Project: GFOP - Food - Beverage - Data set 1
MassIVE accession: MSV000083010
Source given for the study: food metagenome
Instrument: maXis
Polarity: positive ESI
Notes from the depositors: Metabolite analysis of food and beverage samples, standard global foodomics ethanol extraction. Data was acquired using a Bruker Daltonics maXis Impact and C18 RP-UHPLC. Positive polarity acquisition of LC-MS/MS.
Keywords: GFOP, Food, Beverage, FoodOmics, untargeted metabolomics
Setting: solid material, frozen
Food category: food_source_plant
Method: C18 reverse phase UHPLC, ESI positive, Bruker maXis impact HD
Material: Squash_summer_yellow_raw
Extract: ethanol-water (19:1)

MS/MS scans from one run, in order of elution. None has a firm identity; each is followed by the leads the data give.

{"spectrum": 1, "pepmass": 381.0796, "rtSec": 18, "masses": [128.0694, 146.0270, 155.0291, 161.0291, 164.0355, 173.0308, 174.0790, 182.0299, 191.0435, 200.0434, 202.9242, 203.0519, 204.0557, 209.0505, 212.0270, 219.0237, 249.9844, 381.0797], "heights": [3, 2, 6, 3, 4, 3, 4, 3, 4, 16, 2, 100, 2, 2, 3, 6, 4, 26], "ion": ["", "", "", "", "", "", "", "", "", "", "", "C6H12NaO6+ (loss of C9H6O4)", "", "", "", "", "", "C15H18NaO10+ (precursor)"]}
Assignment: The ion is C15H18NaO10+. This scan alone may not settle the call.

{"spectrum": 2, "pepmass": 147.0763, "rtSec": 19, "masses": [68.0504, 84.0448, 84.0818, 85.0301, 85.0483, 86.0603, 97.0284, 102.0538, 104.0707, 114.0563, 130.0488, 131.0528], "heights": [4, 100, 3, 4, 5, 22, 2, 3, 10, 3, 10, 3], "ion": ["C4H6N+ (loss of CH5NO3)", "C4H6NO+ (loss of CH5NO2)", "", "", "", "C4H8NO+ (loss of CH3NO2)", "", "", "C4H10NO2+ (loss of HNCO)", "", "", ""]}
Assignment: Likely Glutamine, NC(=O)CCC(N)C(=O)O (C5H10N2O3, [M+H]+). Class: Carboxylic acids and derivatives.
Possible structures for C5H10N2O3 [M+H]+ (probability): 0.86 Glutamine, NC(=O)CCC(N)C(=O)O | 0.14 something else

{"spectrum": 3, "pepmass": 253.1183, "rtSec": 27, "masses": [84.0452, 105.0454, 107.0490, 108.0524, 130.0500, 147.0762], "heights": [13, 2, 100, 6, 28, 4], "ion": ["C4H6NO+ (loss of C8H11NO3)", "", "C7H7O+ (loss of C5H10N2O3)", "", "C5H8NO3+ (loss of C7H9NO)", ""]}
Assignment: Tentatively NC(CCC(=O)NCc1ccccc1O)C(=O)O or a related isomer (C12H16N2O4, [M+H]+). Class: Carboxylic acids and derivatives.
Possible structures for C12H16N2O4 [M+H]+ (probability): 0.30 NC(CCC(=O)NCc1ccc(O)cc1)C(=O)O | 0.07 NC(CCC(=O)NCc1ccccc1O)C(=O)O | 0.63 something else

{"spectrum": 4, "pepmass": 315.1225, "rtSec": 102, "masses": [105.0110, 105.0339, 149.0601, 150.0646], "heights": [3, 26, 100, 17], "ion": ["", "C7H5O+", "C9H9O2+ (loss of C9H10O3)", ""]}
Assignment: Tentatively Diethylene glycol dibenzoate, O=C(OCCOCCOC(=O)c1ccccc1)c1ccccc1 (C18H18O5, [M+H]+).
Possible structures for C18H18O5 [M+H]+ (probability): 0.69 Diethylene glycol dibenzoate, O=C(OCCOCCOC(=O)c1ccccc1)c1ccccc1 | 0.31 something else

{"spectrum": 5, "pepmass": 315.1227, "rtSec": 132, "masses": [105.0329, 106.0376, 149.0596, 150.0629], "heights": [32, 4, 100, 11], "ion": ["C7H5O+", "", "C9H9O2+ (loss of C9H10O3)", ""]}
Assignment: Tentatively Diethylene glycol dibenzoate, O=C(OCCOCCOC(=O)c1ccccc1)c1ccccc1 (C18H18O5, [M+H]+).
Possible structures for C18H18O5 [M+H]+ (probability): 0.69 Diethylene glycol dibenzoate, O=C(OCCOCCOC(=O)c1ccccc1)c1ccccc1 | 0.31 something else

{"spectrum": 6, "pepmass": 315.1221, "rtSec": 133, "masses": [105.0333, 149.0590, 150.0636], "heights": [37, 100, 14], "ion": ["C7H5O+ benzoyl", "C9H9O2+ (loss of C9H10O3)", ""]}
Assignment: Likely Diethylene glycol dibenzoate, O=C(OCCOCCOC(=O)c1ccccc1)c1ccccc1 (C18H18O5, [M+H]+). This scan alone may not settle the call.
Possible structures for C18H18O5 [M+H]+ (probability): 0.73 Diethylene glycol dibenzoate, O=C(OCCOCCOC(=O)c1ccccc1)c1ccccc1 | 0.27 something else

{"spectrum": 7, "pepmass": 192.1021, "rtSec": 164, "masses": [106.0678, 107.0502, 107.0732, 108.0797, 134.0597, 135.0443, 149.0829, 150.0904, 151.0886, 174.0904, 181.0740, 192.1029], "heights": [5, 7, 10, 20, 28, 14, 25, 44, 5, 5, 5, 100], "ion": ["", "C7H7O+ (loss of C4H7NO)", "C7H9N+•", "", "C8H8NO+ (loss of C3H6O)", "C8H7O2+ (loss of C3H7N)", "C9H11NO+•", "", "", "", "", "C11H14NO2+ (precursor)"]}
Assignment: The ion is C11H14NO2+. Class: Pyridines and derivatives. This scan alone may not settle the call.

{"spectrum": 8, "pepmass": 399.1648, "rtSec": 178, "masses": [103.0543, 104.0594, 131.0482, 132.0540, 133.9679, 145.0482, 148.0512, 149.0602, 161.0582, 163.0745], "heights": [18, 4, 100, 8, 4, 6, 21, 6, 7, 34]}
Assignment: Tentative composition C19H27O9+. This scan alone may not settle the call.

{"spectrum": 9, "pepmass": 315.1229, "rtSec": 196, "masses": [105.0342, 106.0371, 149.0593, 150.0652], "heights": [37, 4, 100, 11], "ion": ["C7H5O+", "", "C9H9O2+ (loss of C9H10O3)", ""]}
Assignment: Tentatively Diethylene glycol dibenzoate, O=C(OCCOCCOC(=O)c1ccccc1)c1ccccc1 (C18H18O5, [M+H]+).
Possible structures for C18H18O5 [M+H]+ (probability): 0.69 Diethylene glycol dibenzoate, O=C(OCCOCCOC(=O)c1ccccc1)c1ccccc1 | 0.31 something else

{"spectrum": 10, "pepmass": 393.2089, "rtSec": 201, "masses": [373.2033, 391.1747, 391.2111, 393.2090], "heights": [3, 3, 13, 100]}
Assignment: Tentative composition C16H34NaO9+. Another ion of the same compound would help confirm this.

{"spectrum": 11, "pepmass": 503.1922, "rtSec": 227, "masses": [137.0596, 138.0628, 161.0608, 175.0765, 187.0769, 199.0750, 219.0797, 247.0762, 251.1074, 252.1103, 263.1086, 279.1024, 280.1066, 291.1004, 292.1069, 311.1271, 312.1321, 323.1282], "heights": [100, 7, 17, 28, 15, 10, 9, 11, 37, 9, 7, 36, 10, 18, 9, 32, 7, 11], "ion": ["C8H9O2+", "", "C10H9O2+", "C11H11O2+", "", "C13H11O2+", "", "C17H11O2+", "C17H15O2+", "", "", "C18H15O3+", "", "", "", "C19H19O4+ (loss of C7H12O6)", "", "C20H19O4+ (loss of C6H12O6)"]}
Assignment: Likely formula C26H32O11 ([M+H-H2O]+, ion C26H31O10+). This scan alone may not settle the call.
Possible structures for C26H32O11 [M+H-H2O]+ (probability): 0.30 Dehydrodiconiferyl alcohol 4-O-beta-D-glucopyranoside, COc1cc(C2Oc3c(OC)cc(C=CCO)cc3C2CO)ccc1OC1OC(CO)C(O)C(O)C1O | 0.05 COc1cc(C2Oc3c(OC)cc(C=CCO)cc3C2COC2OC(CO)C(O)C(O)C2O)ccc1O | 0.04 COc1cc(C2Oc3c(OC)cc(C=CCOC4OC(CO)C(O)C(O)C4O)cc3C2CO)ccc1O | 0.04 COc1cc(C2Oc3c(ccc(C=CCO)c3OC)C2COC2OC(CO)C(O)C(O)C2O)ccc1O | 0.57 something else

{"spectrum": 12, "pepmass": 315.1233, "rtSec": 232, "masses": [105.0337, 106.0357, 149.0594, 150.0618], "heights": [40, 5, 100, 10], "ion": ["C7H5O+", "", "C9H9O2+ (loss of C9H10O3)", ""]}
Assignment: Tentatively Diethylene glycol dibenzoate, O=C(OCCOCCOC(=O)c1ccccc1)c1ccccc1 (C18H18O5, [M+H]+).
Possible structures for C18H18O5 [M+H]+ (probability): 0.69 Diethylene glycol dibenzoate, O=C(OCCOCCOC(=O)c1ccccc1)c1ccccc1 | 0.31 something else

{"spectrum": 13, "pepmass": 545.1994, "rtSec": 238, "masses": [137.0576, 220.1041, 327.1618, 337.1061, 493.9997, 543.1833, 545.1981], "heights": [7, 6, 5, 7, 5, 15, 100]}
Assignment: Tentative composition C26H34NaO11+.

{"spectrum": 14, "pepmass": 373.2226, "rtSec": 246, "masses": [95.0854, 109.0661, 109.1009, 119.0852, 123.1174, 133.0996, 135.1172, 136.1201, 137.0964, 149.0595, 149.1302, 151.1117, 151.1477, 153.1275, 175.1481, 193.1583, 211.1700, 212.1746], "heights": [11, 13, 81, 13, 17, 17, 100, 10, 37, 9, 19, 30, 32, 9, 44, 88, 88, 10], "ion": ["C7H11+", "", "C8H13+", "C9H11+", "C9H15+", "", "C10H15+", "", "C9H13O+", "C9H9O2+", "", "C10H15O+", "C11H19+", "C10H17O+", "C13H19+ (loss of C6H14O7)", "C13H21O+ (loss of C6H12O6)", "C13H23O2+ (loss of C6H10O5)", ""]}
Assignment: Likely formula C19H32O7 ([M+H]+, ion C19H33O7+). Class: Fatty Acyls.
Possible structures for C19H32O7 [M+H]+ (probability): 0.12 CC1=CC(=O)CC(C)(C)C1CCC(C)OC1OC(CO)C(O)C(O)C1O | 0.88 something else

{"spectrum": 15, "pepmass": 631.1998, "rtSec": 250, "masses": [219.1033, 271.0425, 545.2006, 546.2025, 561.1640, 587.2121, 588.2180, 589.2195, 628.3554, 631.1992], "heights": [9, 5, 17, 4, 4, 34, 11, 7, 8, 100], "ion": ["", "C9H12NaO8+", "C26H34NaO11+ (loss of C3H2O3)", "", "", "C28H36NaO12+ (loss of CO2)", "", "", "", "C29H36NaO14+ (precursor)"]}
Assignment: Likely formula C29H36O14 ([M+Na]+, ion C29H36NaO14+). Class: Lignan glycosides. Another ion of the same compound would help confirm this.
